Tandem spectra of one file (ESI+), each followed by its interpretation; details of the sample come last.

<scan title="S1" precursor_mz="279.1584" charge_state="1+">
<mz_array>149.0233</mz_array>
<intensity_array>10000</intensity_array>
<annotation>"C8H5O3+ (loss of C8H18O)"</annotation>
</scan>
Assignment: Likely formula C16H22O4 ([M+H]+, ion C16H23O4+). Class: Benzene and substituted derivatives. Confidence 0.87. tR 1474 s.
Candidates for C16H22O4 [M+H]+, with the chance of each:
- Dibutyl phthalate, CCCCOC(=O)c1ccccc1C(=O)OCCCC: 0.29
- Diisobutyl phthalate, CC(C)COC(=O)c1ccccc1C(=O)OCC(C)C: 0.07
- Octyl hydrogen phthalate, CCCCCCCCOC(=O)c1ccccc1C(=O)O: 0.07
- none of these: 0.57

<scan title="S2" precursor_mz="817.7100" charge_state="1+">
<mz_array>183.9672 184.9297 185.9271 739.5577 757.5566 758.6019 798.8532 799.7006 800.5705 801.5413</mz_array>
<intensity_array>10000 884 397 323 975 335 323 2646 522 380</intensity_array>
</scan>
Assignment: Tentative composition C47H98N2O6P+. A better scan would help confirm this. tR 1480 s.

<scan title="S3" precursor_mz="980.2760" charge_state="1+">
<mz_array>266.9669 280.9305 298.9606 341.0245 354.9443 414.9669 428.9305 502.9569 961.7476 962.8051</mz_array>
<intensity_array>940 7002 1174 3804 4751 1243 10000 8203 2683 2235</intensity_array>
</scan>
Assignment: Likely siloxane background ion. A better scan would help confirm this. Confidence 0.93. tR 1483 s.

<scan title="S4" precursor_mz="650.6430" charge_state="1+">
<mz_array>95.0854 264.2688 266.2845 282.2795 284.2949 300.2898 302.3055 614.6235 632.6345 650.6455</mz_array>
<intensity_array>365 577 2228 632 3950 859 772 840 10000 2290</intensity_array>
<annotation>"" "C18H34N+" "C18H36N+" "C18H36NO+" "C18H38NO+" "C18H38NO2+" "C18H40NO2+" "C42H80NO+ (loss of 2 H2O)" "C42H82NO2+ (loss of H2O)" "precursor"</annotation>
</scan>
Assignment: Tentatively the lipid Cer 42:1;O2 (C42H83NO3, [M+H]+). Confidence 0.67. tR 1483 s.

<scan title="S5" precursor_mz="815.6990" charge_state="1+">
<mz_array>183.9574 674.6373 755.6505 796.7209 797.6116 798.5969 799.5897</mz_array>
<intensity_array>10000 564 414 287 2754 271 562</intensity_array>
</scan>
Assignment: Tentative composition C47H96N2O6P+. A better scan would help confirm this. tR 1489 s.

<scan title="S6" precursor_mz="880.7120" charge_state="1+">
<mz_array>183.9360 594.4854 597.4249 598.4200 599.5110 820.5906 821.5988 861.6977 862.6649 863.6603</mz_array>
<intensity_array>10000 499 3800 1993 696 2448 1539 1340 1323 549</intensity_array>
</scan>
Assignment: The ion is C52H99NO7P+. A better scan would help confirm this. tR 1489 s.

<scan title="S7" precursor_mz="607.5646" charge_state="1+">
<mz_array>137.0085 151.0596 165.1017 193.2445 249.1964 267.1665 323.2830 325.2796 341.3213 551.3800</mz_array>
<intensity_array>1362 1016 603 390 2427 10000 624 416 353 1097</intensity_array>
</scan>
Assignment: The ion is C39H75O4+. A better scan would help confirm this. tR 1497 s.

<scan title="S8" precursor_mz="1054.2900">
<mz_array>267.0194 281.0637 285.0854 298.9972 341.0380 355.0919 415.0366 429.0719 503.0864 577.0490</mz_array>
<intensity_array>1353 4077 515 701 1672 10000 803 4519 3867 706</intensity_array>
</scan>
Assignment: Likely siloxane background ion. A better scan would help confirm this. Confidence 0.93. tR 1498 s.

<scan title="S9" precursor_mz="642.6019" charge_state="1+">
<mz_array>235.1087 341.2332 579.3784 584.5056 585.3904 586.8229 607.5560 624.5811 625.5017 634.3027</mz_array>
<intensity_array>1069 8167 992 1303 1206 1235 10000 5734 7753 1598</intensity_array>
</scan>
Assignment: Tentative composition C39H80NO5+. tR 1503 s.

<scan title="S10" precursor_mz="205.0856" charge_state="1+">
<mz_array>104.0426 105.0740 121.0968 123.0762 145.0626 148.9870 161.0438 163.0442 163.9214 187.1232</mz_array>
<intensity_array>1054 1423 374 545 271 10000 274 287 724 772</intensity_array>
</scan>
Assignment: Tentative composition C12H13O3+. A better scan would help confirm this. Much of the strong signal is not assigned to this ion. tR 1505 s.

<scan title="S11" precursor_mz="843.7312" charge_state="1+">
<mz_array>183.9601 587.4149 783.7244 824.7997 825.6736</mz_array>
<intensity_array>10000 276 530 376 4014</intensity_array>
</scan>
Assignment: Tentative composition C49H100N2O6P+. A better scan would help confirm this. Much of the strong signal is not assigned to this ion. tR 1505 s.

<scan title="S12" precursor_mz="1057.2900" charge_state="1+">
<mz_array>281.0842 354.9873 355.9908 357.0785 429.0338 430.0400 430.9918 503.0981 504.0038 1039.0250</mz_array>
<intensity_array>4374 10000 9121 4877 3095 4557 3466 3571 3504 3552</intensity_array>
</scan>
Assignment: Likely siloxane background ion. A better scan would help confirm this. Confidence 0.93. tR 1508 s.

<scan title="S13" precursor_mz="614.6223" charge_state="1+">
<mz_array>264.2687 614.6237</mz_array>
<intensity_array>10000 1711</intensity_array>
<annotation>"C18H34N+" "precursor"</annotation>
</scan>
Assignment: Tentatively the lipid Cer 42:1;O2 (C42H83NO3, [M+H-2H2O]+). Confidence 0.59. tR 1516 s.

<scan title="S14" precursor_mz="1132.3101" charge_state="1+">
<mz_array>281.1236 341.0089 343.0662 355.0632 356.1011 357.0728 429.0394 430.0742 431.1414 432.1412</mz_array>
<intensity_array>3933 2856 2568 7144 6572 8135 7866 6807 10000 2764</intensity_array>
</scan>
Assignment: Likely siloxane background ion. A better scan would help confirm this. Confidence 0.93. tR 1525 s.

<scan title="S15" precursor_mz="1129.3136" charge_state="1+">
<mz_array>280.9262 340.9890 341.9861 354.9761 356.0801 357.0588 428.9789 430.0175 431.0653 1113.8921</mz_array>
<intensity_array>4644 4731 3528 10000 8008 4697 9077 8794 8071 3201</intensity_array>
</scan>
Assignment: Likely siloxane background ion. A better scan would help confirm this. Confidence 0.93. tR 1530 s.

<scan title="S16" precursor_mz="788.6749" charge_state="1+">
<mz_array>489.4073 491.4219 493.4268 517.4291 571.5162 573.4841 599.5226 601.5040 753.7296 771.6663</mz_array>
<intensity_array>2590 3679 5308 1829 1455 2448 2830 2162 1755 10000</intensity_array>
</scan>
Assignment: Tentative composition C49H90NO6+. tR 1534 s.

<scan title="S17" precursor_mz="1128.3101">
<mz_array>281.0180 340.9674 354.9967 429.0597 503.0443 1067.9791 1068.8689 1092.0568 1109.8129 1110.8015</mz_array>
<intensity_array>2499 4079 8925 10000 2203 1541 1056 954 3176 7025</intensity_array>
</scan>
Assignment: Likely siloxane background ion. A better scan would help confirm this. Confidence 0.90. tR 1535 s.

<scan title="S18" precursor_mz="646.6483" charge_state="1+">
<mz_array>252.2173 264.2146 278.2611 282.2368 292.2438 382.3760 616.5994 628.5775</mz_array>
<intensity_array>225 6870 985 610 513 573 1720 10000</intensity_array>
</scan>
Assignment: The ion is C43H84NO2+. A better scan would help confirm this. Much of the strong signal is not assigned to this ion. tR 1537 s.

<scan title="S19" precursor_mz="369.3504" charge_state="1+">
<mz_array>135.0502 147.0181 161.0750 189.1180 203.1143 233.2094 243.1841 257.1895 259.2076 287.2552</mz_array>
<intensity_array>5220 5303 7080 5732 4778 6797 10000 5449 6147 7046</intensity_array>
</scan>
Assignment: The ion is C27H45+. A better scan would help confirm this. Much of the strong signal is not assigned to this ion. tR 1541 s.

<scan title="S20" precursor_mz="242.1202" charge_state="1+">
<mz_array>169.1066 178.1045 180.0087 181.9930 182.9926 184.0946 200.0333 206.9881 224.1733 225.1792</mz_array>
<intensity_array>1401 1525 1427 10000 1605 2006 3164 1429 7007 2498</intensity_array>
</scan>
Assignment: Neutral losses: CH2O2 + H2O to 178.1045. No confident formula. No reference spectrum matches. tR 1541 s.

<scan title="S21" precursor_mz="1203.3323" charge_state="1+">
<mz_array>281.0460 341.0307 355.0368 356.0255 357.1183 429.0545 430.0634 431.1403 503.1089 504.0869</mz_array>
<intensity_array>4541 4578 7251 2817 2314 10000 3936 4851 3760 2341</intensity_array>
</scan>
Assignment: Likely siloxane background ion. A better scan would help confirm this. Confidence 0.93. tR 1543 s.

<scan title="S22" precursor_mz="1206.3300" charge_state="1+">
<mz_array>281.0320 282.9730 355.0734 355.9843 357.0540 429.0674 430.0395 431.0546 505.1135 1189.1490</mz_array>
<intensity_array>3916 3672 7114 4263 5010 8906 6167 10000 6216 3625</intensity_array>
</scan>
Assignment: Likely siloxane background ion. A better scan would help confirm this. Confidence 0.93. tR 1545 s.

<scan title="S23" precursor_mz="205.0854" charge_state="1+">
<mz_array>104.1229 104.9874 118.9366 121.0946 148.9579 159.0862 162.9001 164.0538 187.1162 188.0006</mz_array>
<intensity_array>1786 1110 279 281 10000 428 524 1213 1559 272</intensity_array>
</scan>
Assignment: The ion is C12H13O3+. A better scan would help confirm this. Much of the strong signal is not assigned to this ion. tR 1548 s.

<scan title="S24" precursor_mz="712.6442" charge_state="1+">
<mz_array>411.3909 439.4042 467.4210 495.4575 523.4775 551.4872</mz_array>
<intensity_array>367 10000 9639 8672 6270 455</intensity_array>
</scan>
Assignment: The ion is C43H86NO6+. A better scan would help confirm this. tR 1551 s.

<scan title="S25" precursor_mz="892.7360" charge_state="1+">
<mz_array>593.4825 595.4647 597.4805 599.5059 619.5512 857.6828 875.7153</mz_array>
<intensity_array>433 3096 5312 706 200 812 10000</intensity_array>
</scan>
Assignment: The ion is C57H98NO6+. tR 1554 s.

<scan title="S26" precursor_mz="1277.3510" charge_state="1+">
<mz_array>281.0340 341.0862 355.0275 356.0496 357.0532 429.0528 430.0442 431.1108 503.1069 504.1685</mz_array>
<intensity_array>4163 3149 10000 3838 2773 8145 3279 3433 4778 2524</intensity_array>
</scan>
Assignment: Likely siloxane background ion. A better scan would help confirm this. Confidence 0.93. tR 1563 s.

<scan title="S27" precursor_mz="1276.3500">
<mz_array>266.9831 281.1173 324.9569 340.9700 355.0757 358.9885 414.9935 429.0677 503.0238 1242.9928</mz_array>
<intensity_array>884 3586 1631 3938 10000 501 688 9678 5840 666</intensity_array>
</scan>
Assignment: Likely siloxane background ion. A better scan would help confirm this. Confidence 0.93. tR 1564 s.

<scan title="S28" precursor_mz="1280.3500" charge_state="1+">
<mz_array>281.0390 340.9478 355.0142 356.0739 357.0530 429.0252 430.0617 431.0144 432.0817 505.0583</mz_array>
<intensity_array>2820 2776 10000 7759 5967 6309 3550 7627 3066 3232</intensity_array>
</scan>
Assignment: Likely siloxane background ion. A better scan would help confirm this. Confidence 0.93. tR 1564 s.

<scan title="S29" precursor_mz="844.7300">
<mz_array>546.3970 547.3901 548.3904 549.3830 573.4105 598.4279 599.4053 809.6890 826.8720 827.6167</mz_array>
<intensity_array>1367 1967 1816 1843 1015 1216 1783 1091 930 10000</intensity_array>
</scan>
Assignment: Tentative composition C53H96NO6+. The selected precursor is its M+2 isotope peak. tR 1574 s.

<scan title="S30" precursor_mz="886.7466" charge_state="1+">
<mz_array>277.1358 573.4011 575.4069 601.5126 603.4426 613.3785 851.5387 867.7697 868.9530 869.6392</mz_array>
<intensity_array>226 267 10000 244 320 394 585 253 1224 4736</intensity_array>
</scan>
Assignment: Tentative composition C55H100NO7+. A better scan would help confirm this. Much of the strong signal is not assigned to this ion. tR 1574 s.

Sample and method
Mass spectrometer: LTQ Velos ETD
Run type: pooled QC
Method: LC-MS/MS lipidomics, positive mode
Project: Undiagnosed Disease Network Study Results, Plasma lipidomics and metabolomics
